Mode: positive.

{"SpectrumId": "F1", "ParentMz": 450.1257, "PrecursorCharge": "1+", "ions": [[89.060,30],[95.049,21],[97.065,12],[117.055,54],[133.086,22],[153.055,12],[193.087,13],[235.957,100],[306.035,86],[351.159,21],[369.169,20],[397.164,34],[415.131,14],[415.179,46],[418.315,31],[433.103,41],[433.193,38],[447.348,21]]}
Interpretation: Small ions: 153.055 C8H9O3+, 133.086 C6H13O3+, 117.055 C5H9O3+, 97.065 C6H9O+, 95.049 C6H7O+, 89.060 C4H9O2+. Eluted at 350 s.

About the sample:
Source given for the study: environmental samples
Mass spectrometer: Q Exactive
Study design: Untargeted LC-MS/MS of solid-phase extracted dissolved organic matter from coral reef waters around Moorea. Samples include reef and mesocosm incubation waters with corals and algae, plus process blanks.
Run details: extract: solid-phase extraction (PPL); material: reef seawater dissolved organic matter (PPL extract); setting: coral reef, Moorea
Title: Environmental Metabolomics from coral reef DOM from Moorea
